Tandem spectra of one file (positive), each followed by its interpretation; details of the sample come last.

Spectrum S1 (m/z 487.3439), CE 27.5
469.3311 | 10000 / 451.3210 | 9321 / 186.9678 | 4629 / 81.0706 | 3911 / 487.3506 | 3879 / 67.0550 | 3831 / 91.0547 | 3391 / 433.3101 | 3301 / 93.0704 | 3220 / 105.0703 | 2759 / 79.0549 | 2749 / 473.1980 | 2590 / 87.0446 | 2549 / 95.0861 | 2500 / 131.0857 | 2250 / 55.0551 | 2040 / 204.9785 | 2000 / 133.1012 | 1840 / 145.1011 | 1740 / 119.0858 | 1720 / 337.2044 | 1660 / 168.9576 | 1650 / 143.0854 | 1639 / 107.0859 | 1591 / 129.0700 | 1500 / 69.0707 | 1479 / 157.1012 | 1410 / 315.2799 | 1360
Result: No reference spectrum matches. No formula scored well. Low-mass fragments fit 157.1012 C12H13+, 145.1011 C11H13+, 143.0854 C11H11+, 133.1012 C10H13+, 131.0857 C10H11+, 129.0700 C10H9+, 119.0858 C9H11+, 107.0859 C8H11+, 105.0703 C8H9+, 95.0861 C7H11+, 93.0704 C7H9+, 91.0547 C7H7+, 87.0446 C4H7O2+. Often a marker: 91.0547 (benzyl or tropylium); isomers are possible.

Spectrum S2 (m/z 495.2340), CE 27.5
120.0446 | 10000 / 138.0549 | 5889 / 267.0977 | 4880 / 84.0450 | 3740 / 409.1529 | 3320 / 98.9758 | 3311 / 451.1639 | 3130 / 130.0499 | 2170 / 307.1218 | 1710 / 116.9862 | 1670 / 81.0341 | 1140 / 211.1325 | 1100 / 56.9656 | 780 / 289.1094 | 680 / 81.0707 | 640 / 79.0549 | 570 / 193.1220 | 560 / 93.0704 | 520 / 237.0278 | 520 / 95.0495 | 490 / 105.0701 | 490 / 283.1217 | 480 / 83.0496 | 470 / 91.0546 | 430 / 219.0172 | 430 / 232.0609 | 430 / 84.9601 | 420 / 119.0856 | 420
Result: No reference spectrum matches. No formula scored well. Low-mass fragments fit 138.0549 C7H8NO2+, 130.0499 C5H8NO3+, 93.0704 C7H9+.

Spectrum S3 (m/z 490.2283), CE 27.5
207.1380 | 10000 [C13H19O2+] / 95.0861 | 8618 [C7H11+] / 134.0812 | 7002 / 137.0599 | 3201 [C8H9O2+] / 149.0964 | 2800 [C10H13O+] / 123.0808 | 2749 [C8H11O+] / 67.0551 | 2649 [C5H7+] / 162.0676 | 2549 [C10H10O2+•] / 91.0548 | 2140 [C7H7+] / 177.0548 | 2111 [C10H9O3+] / 147.0442 | 1750 [C9H7O2+] / 229.1430 | 1639 [C12H21O4+] / 119.0860 | 1490 [C9H11+] / 189.1277 | 1410 [C13H17O+] / 161.1326 | 1370 [C12H17+] / 135.1167 | 1331 [C10H15+] / 85.0290 | 1320 [C4H5O2+] / 109.1015 | 1320 [C8H13+] / 69.0342 | 1290 [C4H5O+] / 113.0602 | 1260 [C6H9O2+] / 85.0654 | 1230 [C5H9O+] / 119.0494 | 1220 [C8H7O+] / 93.0704 | 1160 [C7H9+] / 161.0600 | 1070 [C10H9O2+] / 107.0859 | 1060 [C8H11+] / 127.0390 | 970 [C6H7O3+] / 137.0961 | 960 [C9H13O+] / 150.0677 | 900
Result: Tentative composition C22H36NO11+. (p = 0.82).

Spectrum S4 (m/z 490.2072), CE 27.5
259.0965 | 10000 [C15H15O4+] / 199.0754 | 5732 [C13H11O2+] / 217.0860 | 1281 [C13H13O3+] / 141.0698 | 1060 [C11H9+] / 167.0703 | 910 [C9H11O3+] / 187.0753 | 830 [C12H11O2+] / 353.1383 | 710 [C21H21O5+ (loss of C4H11NO4)] / 169.0649 | 650 [C12H9O+] / 149.0597 | 370 / 157.0649 | 350 / 185.0598 | 340 / 321.1128 | 320 / 107.0495 | 310
Result: Ion C25H32NO9+, likely [M+NH4]+ of C25H28O9; structure open. (p = 0.81).
Ranked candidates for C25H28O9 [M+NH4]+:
COc1cc(C2c3cc4c(cc3CC(COC(C)=O)C2COC(C)=O)OCO4)cc(OC)c1O 0.11
COc1cc(C2OCC3C(c4cc(OC)c(OC(C)=O)c(OC)c4)OCC23)ccc1OC(C)=O 0.04
none of these 0.85

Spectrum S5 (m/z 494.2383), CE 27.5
137.0597 | 10000 [C8H9O2+] / 167.0703 | 7202 [C9H11O3+] / 163.0753 | 3750 [C10H11O2+] / 357.1694 | 3501 [C21H25O5+ (loss of C4H11NO4)] / 151.0752 | 3091 [C9H11O2+] / 325.1431 | 2681 / 175.0753 | 1680 [C11H11O2+] / 131.0492 | 1580 [C9H7O+] / 203.1066 | 1150 [C13H15O2+] / 187.0755 | 1120 [C12H11O2+] / 233.1173 | 1010 [C14H17O3+] / 103.0546 | 980 [C8H7+] / 293.1166 | 880 / 107.0495 | 830 [C7H7O+] / 122.0364 | 720 / 123.0442 | 480 [C7H7O2+] / 79.0549 | 460 [C6H7+] / 189.0910 | 460 [C12H13O2+] / 91.0548 | 450 [C7H7+] / 171.0806 | 450 [C12H11O+] / 133.0648 | 390 / 143.0490 | 380 / 219.1016 | 360 / 193.0861 | 340 / 233.0956 | 340 / 94.0417 | 330 / 265.1221 | 330 / 201.0908 | 320
Result: Ion C25H36NO9+, likely [M+NH4]+ of C25H32O9; structure open. (p = 0.80).

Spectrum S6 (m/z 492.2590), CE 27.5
151.0753 | 10000 [C9H11O2+] / 355.1901 | 1720 [C22H27O4+ (loss of C4H11NO4)] / 340.1668 | 1250 [C21H24O4+•] / 217.1223 | 1000 [C14H17O2+] / 136.0519 | 970 / 165.0911 | 960 [C10H13O2+] / 177.0910 | 590 [C11H13O2+] / 107.0495 | 540 [C7H7O+] / 203.1066 | 520 [C13H15O2+] / 189.0909 | 370 / 191.1066 | 360 / 188.0831 | 320 / 108.0573 | 310
Result: [M+NH4]+ of C26H34O8; best candidate, uncertain: COc1ccc(CC(COC(C)=O)C(COC(C)=O)Cc2ccc(OC)c(OC)c2)cc1OC. (p = 0.60).
Ranked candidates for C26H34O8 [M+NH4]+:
COc1ccc(CC(COC(C)=O)C(COC(C)=O)Cc2ccc(OC)c(OC)c2)cc1OC 0.60
none of these 0.40

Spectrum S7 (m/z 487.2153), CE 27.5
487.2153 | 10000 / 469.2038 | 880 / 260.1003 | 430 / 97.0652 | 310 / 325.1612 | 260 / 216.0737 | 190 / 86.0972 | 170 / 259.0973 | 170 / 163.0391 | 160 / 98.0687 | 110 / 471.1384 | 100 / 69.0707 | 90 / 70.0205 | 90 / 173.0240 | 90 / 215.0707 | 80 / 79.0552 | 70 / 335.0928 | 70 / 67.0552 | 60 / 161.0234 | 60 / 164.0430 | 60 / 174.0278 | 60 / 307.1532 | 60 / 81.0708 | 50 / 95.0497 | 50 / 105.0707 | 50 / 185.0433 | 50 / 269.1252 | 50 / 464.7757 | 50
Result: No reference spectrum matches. No formula scored well. Low-mass fragments fit 97.0652 C6H9O+, 95.0497 C6H7O+.

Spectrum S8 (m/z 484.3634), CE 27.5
295.2267 | 10000 [C18H31O3+ (loss of C9H19NO3)] / 277.2165 | 4910 [C18H29O2+] / 313.2738 | 4221 [C19H37O3+ (loss of C8H13NO3)] / 165.1274 | 2959 [C11H17O+] / 85.1018 | 2759 [C6H13+] / 113.0965 | 2690 [C7H13O+] / 57.0708 | 2290 [C4H9+] / 67.0550 | 2100 [C5H7+] / 95.0859 | 1479 [C7H11+] / 81.0705 | 1470 [C6H9+] / 71.0864 | 1200 [C5H11+] / 91.0549 | 1200 [C7H7+] / 69.0708 | 1190 [C5H9+] / 93.0703 | 1100 [C7H9+] / 105.0703 | 1070 [C8H9+] / 98.9849 | 1060 / 79.0550 | 970 [C6H7+] / 55.0550 | 900 [C4H7+] / 109.1013 | 880 [C8H13+] / 107.0495 | 860 [C7H7O+] / 133.1014 | 830 [C10H13+] / 95.0496 | 740 [C6H7O+] / 147.1169 | 710 [C11H15+] / 83.0863 | 570 [C6H11+] / 81.0343 | 560 [C5H5O+] / 155.0103 | 550 / 163.1118 | 550 [C11H15O+] / 107.0861 | 520 [C8H11+]
Result: Ion C27H50NO6+, likely [M+NH4]+ of C27H46O6; structure open. (p = 0.76).

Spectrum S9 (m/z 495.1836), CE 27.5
495.1835 | 10000 [C22H32NaO11+ precursor] / 451.1939 | 4209 [C21H32NaO9+ (loss of CO2)] / 120.0447 | 1720 / 409.1846 | 1420 [C19H30NaO8+ (loss of C3H2O3)] / 138.0549 | 1020 / 267.0977 | 790 / 247.1301 | 780 [C13H20NaO3+] / 84.0451 | 660 / 275.1255 | 570 [C14H20NaO4+] / 130.0499 | 350 / 391.1719 | 260 / 452.1970 | 210 / 211.1337 | 190 [C12H19O3+] / 137.0602 | 180 [C8H9O2+] / 91.0550 | 170 [C7H7+] / 79.0549 | 160 / 81.0707 | 160 / 67.0550 | 130 / 193.1224 | 130 / 229.1208 | 130
Result: Tentative composition C22H32NaO11+. (p = 0.61).

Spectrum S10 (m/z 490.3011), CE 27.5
275.2008 | 10000 / 107.0859 | 7636 [C8H11+] / 386.2694 | 5144 / 189.1122 | 5115 [C9H17O4+] / 55.0551 | 4068 [C4H7+] / 97.1017 | 4042 [C7H13+] / 79.0549 | 3805 [C6H7+] / 105.0703 | 3517 [C8H9+] / 81.0706 | 3280 [C6H9+] / 368.2585 | 3201 / 404.2788 | 3123 / 67.0550 | 3096 [C5H7+] / 125.0962 | 2833 [C8H13O+] / 91.0547 | 2729 [C7H7+] / 93.0705 | 2598 [C7H9+] / 87.0446 | 2492 [C4H7O2+] / 83.0862 | 2021 [C6H11+] / 133.1011 | 2021 [C10H13+] / 95.0861 | 1968 [C7H11+] / 69.0706 | 1890 [C5H9+] / 119.0860 | 1863 [C9H11+] / 109.1015 | 1601 [C8H13+] / 121.1015 | 1574 [C9H13+] / 145.1014 | 1469 [C11H13+] / 85.0289 | 1286 [C4H5O2+] / 118.0655 | 1207 / 257.1893 | 1207 / 318.2431 | 1207
Result: Tentative composition C24H44NO9+. (p = 0.64).

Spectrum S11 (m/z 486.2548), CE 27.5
289.1643 | 10000 [C14H25O6+ (loss of C6H15NO6)] / 133.1013 | 4221 [C10H13+] / 271.1537 | 3169 / 151.1118 | 2500 [C10H15O+] / 109.1015 | 2240 [C8H13+] / 215.1275 | 1550 [C11H19O4+] / 91.0548 | 1510 [C7H7+] / 259.0968 | 1510 [C15H15O4+] / 67.0550 | 1460 [C5H7+] / 161.0961 | 1130 [C11H13O+] / 335.0946 | 1120 / 105.0703 | 1080 [C8H9+] / 179.1069 | 990 [C11H15O2+] / 97.0653 | 970 [C6H9O+] / 81.0706 | 880 [C6H9+] / 107.0859 | 790 [C8H11+] / 253.1436 | 780 [C14H21O4+] / 215.0703 | 590 [C13H11O3+] / 69.0706 | 580 [C5H9+] / 93.0707 | 550 [C7H9+] / 86.0969 | 520 / 163.0382 | 480 / 70.0659 | 450 / 79.0549 | 450 [C6H7+] / 85.0291 | 410 [C4H5O2+] / 95.0496 | 410 [C6H7O+] / 57.0344 | 400 [C3H5O+] / 173.1173 | 390
Result: Ion C20H40NO12+, likely [M+NH4]+ of C20H36O12; structure open. (p = 0.82).
Ranked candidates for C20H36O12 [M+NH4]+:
beta-fructofuranosyl 6-O-octanoyl-glucopyranoside, CCCCCCCC(=O)OCC1OC(OC2(CO)OC(CO)C(O)C2O)C(O)C(O)C1O 0.19
CCCCCCCC(=O)OC1C(O)C(CO)OC1(CO)OC1OC(CO)C(O)C(O)C1O 0.08
CCCCCCCC(=O)OCC1(OC2OC(CO)C(O)C(O)C2O)OC(CO)C(O)C1O 0.05
none of these 0.68

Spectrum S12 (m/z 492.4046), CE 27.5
70.0658 | 10000 [C4H8N+] / 130.0863 | 7822 [C6H12NO2+] / 474.3934 | 5142 [C30H52NO3+ (loss of H2O)] / 93.0705 | 500 [C7H9+] / 67.0551 | 490 [C5H7+] / 151.0750 | 430 [C9H11O2+] / 81.0703 | 400 [C6H9+] / 95.0860 | 400 [C7H11+] / 79.0549 | 350 / 492.4027 | 350 [C30H54NO4+ precursor] / 345.3149 | 340
Result: Tentative composition C30H54NO4+. (p = 0.83).

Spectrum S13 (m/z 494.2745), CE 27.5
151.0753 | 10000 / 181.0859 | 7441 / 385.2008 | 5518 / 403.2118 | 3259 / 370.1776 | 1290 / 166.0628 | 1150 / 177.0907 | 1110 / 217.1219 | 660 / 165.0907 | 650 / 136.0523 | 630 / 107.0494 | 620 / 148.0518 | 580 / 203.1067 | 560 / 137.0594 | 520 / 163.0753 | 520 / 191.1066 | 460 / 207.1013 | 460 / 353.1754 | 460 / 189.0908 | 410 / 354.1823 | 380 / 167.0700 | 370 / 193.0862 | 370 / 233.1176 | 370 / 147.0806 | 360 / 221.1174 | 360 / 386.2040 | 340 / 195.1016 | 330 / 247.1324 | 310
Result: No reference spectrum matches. No formula scored well. Mass differences fit C3H9NO2 to 403.2118. Low-mass fragments fit 107.0494 C7H7O+.

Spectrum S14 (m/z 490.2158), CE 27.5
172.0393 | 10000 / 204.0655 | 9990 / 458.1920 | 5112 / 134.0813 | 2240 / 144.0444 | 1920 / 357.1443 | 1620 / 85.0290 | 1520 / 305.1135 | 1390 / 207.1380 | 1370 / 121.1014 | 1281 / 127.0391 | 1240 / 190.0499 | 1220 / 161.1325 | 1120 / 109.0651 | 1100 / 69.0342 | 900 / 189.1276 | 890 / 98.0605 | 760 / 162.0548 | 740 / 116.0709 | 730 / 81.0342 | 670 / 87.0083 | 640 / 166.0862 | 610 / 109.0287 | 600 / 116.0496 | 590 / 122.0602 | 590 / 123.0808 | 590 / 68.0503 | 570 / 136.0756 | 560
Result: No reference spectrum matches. No formula scored well. Low-mass fragments fit 161.1325 C12H17+, 136.0756 C8H10NO+, 134.0813 C5H12NO3+, 127.0391 C6H7O3+, 123.0808 C8H11O+, 122.0602 C7H8NO+, 121.1014 C9H13+, 116.0709 C5H10NO2+, 116.0496 C8H6N+, 109.0651 C7H9O+, 109.0287 C6H5O2+, 98.0605 C5H8NO+, 85.0290 C4H5O2+.

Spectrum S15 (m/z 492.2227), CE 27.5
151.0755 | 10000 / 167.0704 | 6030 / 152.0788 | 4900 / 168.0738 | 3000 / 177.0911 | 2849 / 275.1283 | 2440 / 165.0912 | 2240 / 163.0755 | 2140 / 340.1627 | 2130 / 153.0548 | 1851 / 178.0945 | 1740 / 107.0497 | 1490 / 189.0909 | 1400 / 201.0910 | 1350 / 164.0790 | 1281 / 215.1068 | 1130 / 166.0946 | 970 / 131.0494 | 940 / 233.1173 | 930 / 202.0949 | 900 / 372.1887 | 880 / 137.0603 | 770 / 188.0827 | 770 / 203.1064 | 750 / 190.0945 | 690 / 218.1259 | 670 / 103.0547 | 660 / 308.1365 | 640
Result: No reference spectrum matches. No formula scored well. Low-mass fragments fit 165.0912 C10H13O2+, 153.0548 C8H9O3+, 151.0755 C9H11O2+, 137.0603 C8H9O2+, 107.0497 C7H7O+, 103.0547 C8H7+.

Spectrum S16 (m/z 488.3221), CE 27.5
67.0550 | 10000 [C5H7+] / 173.1173 | 6709 [C9H17O3+] / 109.1015 | 6479 [C8H13+] / 55.0551 | 5752 [C4H7+] / 81.0706 | 5132 [C6H9+] / 125.0963 | 4399 [C8H13O+] / 93.0704 | 3931 [C7H9+] / 97.1017 | 3560 [C7H13+] / 91.0547 | 3401 [C7H7+] / 79.0549 | 3320 [C6H7+] / 107.0858 | 3279 [C8H11+] / 95.0861 | 3130 [C7H11+] / 195.1381 | 2971 [C12H19O2+] / 83.0861 | 2920 [C6H11+] / 81.0342 | 2180 [C5H5O+] / 85.0290 | 2070 [C4H5O2+] / 163.1118 | 2070 [C11H15O+] / 209.1168 | 1851 [C12H17O3+] / 135.1169 | 1780 [C10H15+] / 119.0859 | 1660 [C9H11+] / 69.0707 | 1460 [C5H9+] / 121.1015 | 1390 [C9H13+] / 131.0858 | 1390 [C10H11+] / 83.0498 | 1340 [C5H7O+] / 145.1014 | 1290 [C11H13+] / 173.0969 | 1200 [C12H13O+] / 105.0703 | 1150 [C8H9+] / 55.0187 | 1140 [C3H3O+]
Result: Ion C25H46NO8+, likely [M+NH4]+ of C25H42O8; structure open. (p = 0.79).

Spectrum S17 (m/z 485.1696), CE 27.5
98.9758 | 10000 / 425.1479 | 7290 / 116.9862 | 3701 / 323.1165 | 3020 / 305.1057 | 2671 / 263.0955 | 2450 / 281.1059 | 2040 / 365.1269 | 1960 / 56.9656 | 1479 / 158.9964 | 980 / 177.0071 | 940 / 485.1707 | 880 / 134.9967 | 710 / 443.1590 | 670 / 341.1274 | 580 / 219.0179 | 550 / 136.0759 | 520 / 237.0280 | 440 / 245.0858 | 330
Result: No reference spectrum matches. No formula scored well. Mass differences fit C2H4O2 to 425.1479, C6H10O5 to 323.1165, C6H12O6 to 305.1057. Low-mass fragments fit 136.0759 C8H10NO+.

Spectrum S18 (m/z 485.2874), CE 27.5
313.2734 | 10000 [C19H37O3+ (loss of C3H9O6P)] / 57.0707 | 2710 [C4H9+] / 98.9846 | 2371 [H4O4P+] / 71.0863 | 1840 [C5H11+] / 155.0102 | 1230 [C3H8O5P+] / 95.0860 | 1160 [C7H11+] / 85.1017 | 1030 [C6H13+] / 81.0706 | 750 [C6H9+] / 449.2661 | 610 [C22H42O7P+ (loss of 2 H2O)] / 67.0550 | 590 [C5H7+] / 57.0343 | 540 [C3H5O+] / 69.0707 | 510 [C5H9+] / 109.1017 | 490 [C8H13+] / 83.0861 | 470 [C6H11+] / 314.2768 | 370 / 97.1016 | 360 / 55.0552 | 320
Result: A weak lead: LPG 16:0, C22H45O9P, [M+H]+. (p = 0.67).

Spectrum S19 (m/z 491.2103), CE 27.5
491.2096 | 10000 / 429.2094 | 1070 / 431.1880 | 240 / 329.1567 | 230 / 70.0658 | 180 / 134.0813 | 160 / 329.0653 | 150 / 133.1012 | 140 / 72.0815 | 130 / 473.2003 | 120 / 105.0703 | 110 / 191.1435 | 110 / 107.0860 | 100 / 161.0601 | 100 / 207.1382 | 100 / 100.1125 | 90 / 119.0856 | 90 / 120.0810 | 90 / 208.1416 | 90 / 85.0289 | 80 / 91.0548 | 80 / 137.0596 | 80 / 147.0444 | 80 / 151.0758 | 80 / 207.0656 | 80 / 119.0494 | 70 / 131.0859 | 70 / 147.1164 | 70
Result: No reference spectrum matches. No formula scored well. Mass differences fit H2O to 473.2003, C6H10O5 to 329.1567. Low-mass fragments fit 151.0758 C9H11O2+, 134.0813 C5H12NO3+, 133.1012 C10H13+, 131.0859 C10H11+, 120.0810 C8H10N+, 119.0856 C9H11+, 107.0860 C8H11+, 105.0703 C8H9+, 100.1125 C6H14N+, 91.0548 C7H7+, 85.0289 C4H5O2+.

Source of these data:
Species named by the depositors: Rostellularia procumbens
MS platform: Q Exactive
Study: Reference metabolome of Rostellularia procumbens, several tissues, redundant spectra removed
